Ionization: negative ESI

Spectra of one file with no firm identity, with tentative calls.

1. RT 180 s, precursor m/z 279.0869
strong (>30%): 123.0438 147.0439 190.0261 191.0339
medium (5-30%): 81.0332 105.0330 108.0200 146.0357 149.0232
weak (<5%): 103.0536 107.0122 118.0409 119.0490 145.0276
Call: Likely formula C14H16O6 ([M-H]-, ion C14H15O6-).

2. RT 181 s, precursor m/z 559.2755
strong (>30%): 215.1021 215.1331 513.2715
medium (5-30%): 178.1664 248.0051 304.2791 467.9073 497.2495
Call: Ion formula C27H43O12-; adduct and structure open. This scan alone may not settle the call. Some main peaks are unassigned, so the spectrum may be mixed.

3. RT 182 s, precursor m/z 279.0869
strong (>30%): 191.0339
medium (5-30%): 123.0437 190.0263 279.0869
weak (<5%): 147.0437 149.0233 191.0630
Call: Likely formula C14H16O6 ([M-H]-, ion C14H15O6-).

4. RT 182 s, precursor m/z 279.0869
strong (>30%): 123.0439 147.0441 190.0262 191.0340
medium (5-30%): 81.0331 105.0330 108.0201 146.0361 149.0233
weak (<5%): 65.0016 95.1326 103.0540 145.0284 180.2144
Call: Likely formula C14H16O6 ([M-H]-, ion C14H15O6-).

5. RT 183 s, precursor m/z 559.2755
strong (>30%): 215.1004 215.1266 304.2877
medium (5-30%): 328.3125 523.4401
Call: Ion formula C27H43O12-; adduct and structure open. This scan alone may not settle the call. Some main peaks are unassigned, so the spectrum may be mixed.

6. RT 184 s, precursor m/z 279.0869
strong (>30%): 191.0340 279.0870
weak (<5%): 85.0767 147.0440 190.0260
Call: Likely formula C14H16O6 ([M-H]-, ion C14H15O6-).

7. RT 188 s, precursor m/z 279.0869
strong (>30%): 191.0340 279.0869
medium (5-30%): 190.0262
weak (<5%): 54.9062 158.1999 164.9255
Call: Likely formula C14H16O6 ([M-H]-, ion C14H15O6-).
Fragment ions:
  m/z 279.0869 C14H15O6- precursor
  m/z 191.0340 C10H7O4- (loss of C4H8O2)

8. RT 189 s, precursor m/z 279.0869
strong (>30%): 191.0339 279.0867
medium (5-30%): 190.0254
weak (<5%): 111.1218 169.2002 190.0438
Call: Ion formula C14H15O6-; adduct and structure open. This scan alone may not settle the call.
